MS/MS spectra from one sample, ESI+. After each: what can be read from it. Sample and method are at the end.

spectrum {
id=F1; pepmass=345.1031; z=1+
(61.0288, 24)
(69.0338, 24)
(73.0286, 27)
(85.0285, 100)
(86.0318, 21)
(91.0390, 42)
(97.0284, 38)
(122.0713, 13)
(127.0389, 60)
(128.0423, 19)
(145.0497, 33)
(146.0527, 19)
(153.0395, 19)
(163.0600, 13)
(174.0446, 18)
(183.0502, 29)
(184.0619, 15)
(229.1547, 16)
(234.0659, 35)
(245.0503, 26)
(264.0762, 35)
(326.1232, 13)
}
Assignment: Neutral losses: C6H10O5 to 183.0502. Small ions: 91.0390 C3H7O3+, 85.0285 C4H5O2+, 73.0286 C3H5O2+, 69.0338 C4H5O+, 61.0288 C2H5O2+. Retention time: 0.3 min.

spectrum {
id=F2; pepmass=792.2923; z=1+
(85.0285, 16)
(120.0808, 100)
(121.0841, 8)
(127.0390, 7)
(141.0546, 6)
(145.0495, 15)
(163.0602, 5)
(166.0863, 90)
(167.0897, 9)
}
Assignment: Small ions: 120.0808 C8H10N+, 85.0285 C4H5O2+. Possible markers: 120.0808 (phenylalanine immonium). Retention time: 0.5 min.

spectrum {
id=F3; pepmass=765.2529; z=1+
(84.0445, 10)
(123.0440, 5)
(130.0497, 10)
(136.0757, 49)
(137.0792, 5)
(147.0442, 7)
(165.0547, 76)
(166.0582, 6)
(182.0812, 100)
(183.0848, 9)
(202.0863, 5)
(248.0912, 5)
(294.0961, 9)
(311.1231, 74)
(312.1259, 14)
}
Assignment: Small ions: 130.0497 C5H8NO3+, 84.0445 C4H6NO+. Retention time: 0.6 min.

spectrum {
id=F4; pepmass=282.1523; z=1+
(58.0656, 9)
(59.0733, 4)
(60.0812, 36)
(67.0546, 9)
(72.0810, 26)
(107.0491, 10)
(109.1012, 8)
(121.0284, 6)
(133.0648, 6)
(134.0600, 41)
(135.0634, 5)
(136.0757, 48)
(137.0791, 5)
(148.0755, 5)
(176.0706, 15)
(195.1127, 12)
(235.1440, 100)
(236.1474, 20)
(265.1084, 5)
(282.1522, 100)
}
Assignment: Small ions: 109.1012 C8H13+, 72.0810 C4H10N+, 67.0546 C5H7+, 60.0812 C3H10N+, 58.0656 C3H8N+. Retention time: 0.7 min.

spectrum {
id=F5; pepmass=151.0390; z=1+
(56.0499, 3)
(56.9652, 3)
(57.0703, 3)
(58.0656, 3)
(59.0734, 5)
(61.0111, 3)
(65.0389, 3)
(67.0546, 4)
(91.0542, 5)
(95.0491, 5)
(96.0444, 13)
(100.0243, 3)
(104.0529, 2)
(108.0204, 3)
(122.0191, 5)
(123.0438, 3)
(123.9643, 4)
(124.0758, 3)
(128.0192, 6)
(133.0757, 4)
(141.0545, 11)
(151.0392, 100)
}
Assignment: Tentative composition C8H7O3+. Retention time: 0.7 min.

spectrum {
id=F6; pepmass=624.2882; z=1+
(85.0285, 8) <C4H5O2+>
(95.0492, 5) <C6H7O+>
(111.0442, 5) <C6H7O2+>
(127.0389, 5) <C6H7O3+>
(135.0803, 5) <C9H11O+>
(157.1012, 5) <C12H13+>
(161.0966, 6) <C11H13O+>
(165.0911, 5) <C10H13O2+>
(175.0751, 10) <C11H11O2+>
(175.1119, 5) <C12H15O+>
(187.1115, 8) <C13H15O+>
(201.1273, 9) <C14H17O+>
(203.1065, 13) <C13H15O2+>
(211.1119, 6) <C15H15O+>
(217.1221, 6) <C14H17O2+>
(229.1227, 8) <C15H17O2+>
(247.1328, 46) <C15H19O3+>
(248.1358, 8)
(265.1431, 100) <C15H21O4+>
(266.1470, 15)
(409.1847, 13)
(410.1896, 4)
}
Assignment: Tentative composition C27H46NO15+. Confidence 0.68. Retention time: 0.8 min.

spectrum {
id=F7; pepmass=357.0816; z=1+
(85.0285, 4) <C4H5O2+>
(105.0183, 5) <C3H5O4+>
(119.0491, 7) <C8H7O+ from *C=Cc1ccc(O)cc1>
(127.0390, 7) <C6H7O3+>
(147.0440, 100) <C9H7O2+ coumaroyl acylium>
(148.0476, 10)
(178.0724, 15)
(224.0779, 25)
}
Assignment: [M+H]+ of C15H16O10, probably Coumaroyl + C6H9O8, O=C(C=Cc1ccc(O)cc1)OC(C(=O)O)C(O)C(O)C(O)C(=O)O. Confidence 0.75. Retention time: 0.8 min.
Chance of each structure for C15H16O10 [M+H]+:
Coumaroyl + C6H9O8, O=C(C=Cc1ccc(O)cc1)OC(C(=O)O)C(O)C(O)C(O)C(=O)O: 0.75
other: 0.25

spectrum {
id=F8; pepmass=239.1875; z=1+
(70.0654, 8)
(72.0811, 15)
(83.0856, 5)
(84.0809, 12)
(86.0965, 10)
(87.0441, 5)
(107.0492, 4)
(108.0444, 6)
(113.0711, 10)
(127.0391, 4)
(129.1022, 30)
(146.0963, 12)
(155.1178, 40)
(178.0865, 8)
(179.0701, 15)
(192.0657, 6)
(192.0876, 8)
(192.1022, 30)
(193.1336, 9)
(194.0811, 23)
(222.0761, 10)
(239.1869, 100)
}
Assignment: Small ions: 113.0711 C5H9N2O+, 86.0965 C5H12N+, 84.0809 C5H10N+, 72.0811 C4H10N+, 70.0654 C4H8N+. Possible markers: 86.0965 (leucine or isoleucine immonium), 84.0809 (lysine or pipecolate immonium), 70.0654 (proline immonium). Retention time: 0.8 min.

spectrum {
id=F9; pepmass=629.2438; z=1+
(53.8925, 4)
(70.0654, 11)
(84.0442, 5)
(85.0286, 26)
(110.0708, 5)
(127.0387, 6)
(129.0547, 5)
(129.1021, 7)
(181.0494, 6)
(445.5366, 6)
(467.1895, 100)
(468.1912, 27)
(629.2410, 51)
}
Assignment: Neutral losses: C6H10O5 to 467.1895. Small ions: 85.0286 C4H5O2+, 70.0654 C4H8N+. Retention time: 0.8 min.

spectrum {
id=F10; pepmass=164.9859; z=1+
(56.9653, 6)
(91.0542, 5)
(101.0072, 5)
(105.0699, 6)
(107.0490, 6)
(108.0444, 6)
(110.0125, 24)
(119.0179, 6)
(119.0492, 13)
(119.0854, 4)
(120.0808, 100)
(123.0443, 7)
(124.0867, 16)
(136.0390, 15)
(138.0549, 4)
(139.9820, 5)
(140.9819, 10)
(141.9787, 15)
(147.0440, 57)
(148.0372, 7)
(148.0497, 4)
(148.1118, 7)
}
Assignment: Unknown. Retention time: 0.9 min.

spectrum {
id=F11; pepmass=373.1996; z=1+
(70.0655, 5)
(72.0811, 5)
(84.0809, 7)
(86.0966, 10)
(129.1022, 6)
(147.0440, 100) <C9H7O2+>
(148.1120, 26)
(152.0703, 4)
(163.0392, 6) <C9H7O3+>
(175.1230, 19)
(177.0576, 6)
(181.0499, 7) <C9H9O4+>
(188.0702, 5)
(271.1430, 4)
(301.1550, 5)
(319.1646, 5)
}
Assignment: Tentative composition C22H29O5+. This spectrum alone may not be enough to confirm it. Confidence 0.66. Retention time: 0.9 min.

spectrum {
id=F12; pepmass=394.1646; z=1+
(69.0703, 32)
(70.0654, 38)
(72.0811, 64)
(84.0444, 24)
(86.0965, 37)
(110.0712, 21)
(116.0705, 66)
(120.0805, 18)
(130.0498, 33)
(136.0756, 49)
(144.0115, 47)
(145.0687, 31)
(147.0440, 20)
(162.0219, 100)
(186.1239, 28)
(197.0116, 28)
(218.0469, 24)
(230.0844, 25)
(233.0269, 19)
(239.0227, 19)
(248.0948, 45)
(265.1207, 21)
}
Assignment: Neutral losses: C5H7NO3 to 265.1207. Small ions: 130.0498 C5H8NO3+, 120.0805 C8H10N+, 116.0705 C5H10NO2+, 86.0965 C5H12N+, 84.0444 C4H6NO+, 72.0811 C4H10N+, 70.0654 C4H8N+, 69.0703 C5H9+. Possible markers: 120.0805 (phenylalanine immonium), 86.0965 (leucine or isoleucine immonium), 84.0444 (glutamate or glutamine fragment). Retention time: 1.1 min.

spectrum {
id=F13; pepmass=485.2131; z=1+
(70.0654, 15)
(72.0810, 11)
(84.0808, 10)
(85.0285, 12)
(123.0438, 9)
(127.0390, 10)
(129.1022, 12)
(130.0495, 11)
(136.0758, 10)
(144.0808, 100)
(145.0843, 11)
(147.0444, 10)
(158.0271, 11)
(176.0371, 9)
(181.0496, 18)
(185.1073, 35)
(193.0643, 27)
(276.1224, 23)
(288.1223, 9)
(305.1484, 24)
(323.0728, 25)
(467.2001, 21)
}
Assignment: Tentative formulas, best first: C22H33N2O10+ 0.67. The first would be C22H32N2O10 as [M+H]+. If C22H33N2O10+: fragments: 467.2001 C22H31N2O9+, 323.0728 C10H15N2O10+, 305.1484 C16H21N2O4+, 288.1223 C16H18NO4+, 276.1224 C15H18NO4+, 193.0643 C14H9O+, 185.1073 C12H13N2+, 181.0496 C9H9O4+, 147.0444 C9H7O2+, 144.0808 C10H10N+, 136.0758 C8H10NO+, 130.0495 C5H8NO3+, 129.1022 C6H13N2O+, 127.0390 C6H7O3+, 123.0438 C7H7O2+, 85.0285 C4H5O2+, 84.0808 C5H10N+, 72.0810 C4H10N+, 70.0654 C4H8N+. Neutral losses: C6H12O6 to 305.1484. Retention time: 1.2 min.

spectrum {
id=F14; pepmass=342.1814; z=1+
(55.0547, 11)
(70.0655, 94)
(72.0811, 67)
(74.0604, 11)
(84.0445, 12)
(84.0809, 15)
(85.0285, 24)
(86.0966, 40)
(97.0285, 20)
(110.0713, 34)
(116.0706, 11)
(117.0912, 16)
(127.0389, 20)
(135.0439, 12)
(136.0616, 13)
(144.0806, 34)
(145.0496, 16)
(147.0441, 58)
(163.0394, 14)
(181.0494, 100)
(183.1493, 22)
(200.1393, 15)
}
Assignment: Small ions: 144.0806 C10H10N+, 116.0706 C5H10NO2+, 86.0966 C5H12N+, 85.0285 C4H5O2+, 84.0809 C5H10N+, 84.0445 C4H6NO+, 74.0604 C3H8NO+, 72.0811 C4H10N+, 70.0655 C4H8N+, 55.0547 C4H7+. Possible markers: 70.0655 (proline immonium). Retention time: 1.3 min.

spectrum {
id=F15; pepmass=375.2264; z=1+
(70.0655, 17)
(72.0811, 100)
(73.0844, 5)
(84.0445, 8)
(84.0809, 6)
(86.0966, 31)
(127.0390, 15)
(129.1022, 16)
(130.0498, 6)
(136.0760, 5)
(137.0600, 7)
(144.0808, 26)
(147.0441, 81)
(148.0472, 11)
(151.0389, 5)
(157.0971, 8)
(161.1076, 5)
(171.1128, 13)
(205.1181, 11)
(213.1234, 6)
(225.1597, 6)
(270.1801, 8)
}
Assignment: Tentative formulas, best first: C21H31N2O4+ 0.26. Small ions: 144.0808 C10H10N+, 136.0760 C8H10NO+, 130.0498 C5H8NO3+, 86.0966 C5H12N+, 84.0809 C5H10N+, 84.0445 C4H6NO+, 72.0811 C4H10N+, 70.0655 C4H8N+. Possible markers: 86.0966 (leucine or isoleucine immonium), 70.0655 (proline immonium). Retention time: 1.3 min.

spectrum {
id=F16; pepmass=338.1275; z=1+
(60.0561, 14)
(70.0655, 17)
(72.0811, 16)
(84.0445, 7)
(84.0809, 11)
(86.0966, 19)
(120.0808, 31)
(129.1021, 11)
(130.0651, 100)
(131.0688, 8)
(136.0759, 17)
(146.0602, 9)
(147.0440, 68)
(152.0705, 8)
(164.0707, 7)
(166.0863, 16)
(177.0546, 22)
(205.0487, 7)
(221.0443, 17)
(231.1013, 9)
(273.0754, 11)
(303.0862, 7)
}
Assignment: Small ions: 136.0759 C8H10NO+, 130.0651 C9H8N+, 120.0808 C8H10N+, 86.0966 C5H12N+, 84.0809 C5H10N+, 84.0445 C4H6NO+, 72.0811 C4H10N+, 70.0655 C4H8N+. Possible markers: 136.0759 (tyrosine immonium), 130.0651 (indole methylene), 120.0808 (phenylalanine immonium). Retention time: 1.4 min.

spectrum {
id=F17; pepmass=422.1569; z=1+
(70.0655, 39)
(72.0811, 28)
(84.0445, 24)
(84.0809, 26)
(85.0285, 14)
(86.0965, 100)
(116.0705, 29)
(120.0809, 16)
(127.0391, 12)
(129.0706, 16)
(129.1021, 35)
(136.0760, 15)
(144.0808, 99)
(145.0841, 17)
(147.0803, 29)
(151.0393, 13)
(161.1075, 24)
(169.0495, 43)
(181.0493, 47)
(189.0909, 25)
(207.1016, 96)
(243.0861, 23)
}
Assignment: Small ions: 161.1075 C10H13N2+, 144.0808 C10H10N+, 136.0760 C8H10NO+, 129.0706 C10H9+, 120.0809 C8H10N+, 116.0705 C5H10NO2+, 86.0965 C5H12N+, 85.0285 C4H5O2+, 84.0809 C5H10N+, 84.0445 C4H6NO+, 72.0811 C4H10N+, 70.0655 C4H8N+. Possible markers: 120.0809 (phenylalanine immonium), 86.0965 (leucine or isoleucine immonium), 84.0809 (lysine or pipecolate immonium). Retention time: 1.4 min.

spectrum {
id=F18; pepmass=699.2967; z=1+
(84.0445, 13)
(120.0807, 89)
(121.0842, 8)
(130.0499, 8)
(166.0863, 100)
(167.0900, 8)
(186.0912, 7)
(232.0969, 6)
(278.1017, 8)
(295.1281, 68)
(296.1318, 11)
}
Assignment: Small ions: 130.0499 C5H8NO3+, 120.0807 C8H10N+, 84.0445 C4H6NO+. Possible markers: 120.0807 (phenylalanine immonium). Retention time: 1.5 min.

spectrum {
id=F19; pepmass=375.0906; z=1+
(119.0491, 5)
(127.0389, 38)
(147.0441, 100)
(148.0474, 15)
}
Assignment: Tentative formulas, best first: C14H14F3N4O5+ 0.19. Retention time: 1.6 min.

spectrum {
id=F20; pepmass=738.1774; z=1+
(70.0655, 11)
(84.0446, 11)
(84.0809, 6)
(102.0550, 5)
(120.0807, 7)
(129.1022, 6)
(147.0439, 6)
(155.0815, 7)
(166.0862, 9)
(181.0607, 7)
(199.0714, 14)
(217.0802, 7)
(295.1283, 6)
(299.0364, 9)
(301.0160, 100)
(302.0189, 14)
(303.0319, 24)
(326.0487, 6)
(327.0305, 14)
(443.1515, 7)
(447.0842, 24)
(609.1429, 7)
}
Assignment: Small ions: 120.0807 C8H10N+, 102.0550 C4H8NO2+, 84.0809 C5H10N+, 84.0446 C4H6NO+, 70.0655 C4H8N+. Retention time: 1.6 min.

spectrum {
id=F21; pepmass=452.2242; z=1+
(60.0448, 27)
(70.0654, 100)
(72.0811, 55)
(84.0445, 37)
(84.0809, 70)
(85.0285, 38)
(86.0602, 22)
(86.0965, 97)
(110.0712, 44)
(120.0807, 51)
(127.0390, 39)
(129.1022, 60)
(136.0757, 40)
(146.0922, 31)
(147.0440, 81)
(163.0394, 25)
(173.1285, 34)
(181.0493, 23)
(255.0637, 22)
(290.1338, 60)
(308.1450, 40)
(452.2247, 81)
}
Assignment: Small ions: 120.0807 C8H10N+, 86.0965 C5H12N+, 86.0602 C4H8NO+, 85.0285 C4H5O2+, 84.0809 C5H10N+, 84.0445 C4H6NO+, 72.0811 C4H10N+, 70.0654 C4H8N+, 60.0448 C2H6NO+. Possible markers: 120.0807 (phenylalanine immonium), 86.0965 (leucine or isoleucine immonium), 84.0809 (lysine or pipecolate immonium). Retention time: 1.6 min.

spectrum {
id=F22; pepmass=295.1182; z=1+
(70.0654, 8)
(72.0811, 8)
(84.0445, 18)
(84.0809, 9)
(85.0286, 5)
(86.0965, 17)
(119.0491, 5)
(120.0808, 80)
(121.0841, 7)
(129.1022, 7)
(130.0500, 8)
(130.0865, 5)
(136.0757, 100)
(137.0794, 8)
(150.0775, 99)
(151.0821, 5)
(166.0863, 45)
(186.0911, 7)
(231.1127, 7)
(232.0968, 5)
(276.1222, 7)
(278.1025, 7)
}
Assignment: Small ions: 130.0865 C6H12NO2+, 130.0500 C5H8NO3+, 120.0808 C8H10N+, 86.0965 C5H12N+, 84.0809 C5H10N+, 84.0445 C4H6NO+, 72.0811 C4H10N+, 70.0654 C4H8N+. Possible markers: 120.0808 (phenylalanine immonium), 86.0965 (leucine or isoleucine immonium), 84.0445 (glutamate or glutamine fragment). Retention time: 1.6 min.

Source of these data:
Organism or sample type: Mus musculus
Acquired on: Q Exactive
Preparation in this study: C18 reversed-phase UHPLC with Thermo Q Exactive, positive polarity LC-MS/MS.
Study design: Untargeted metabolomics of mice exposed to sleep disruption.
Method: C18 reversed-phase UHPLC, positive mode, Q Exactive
Treatment: sleep disruption (group not specified)
Strain: C57BL/6N
Data set: ONR MouseStudy
Tags: Sleep disruption
Repository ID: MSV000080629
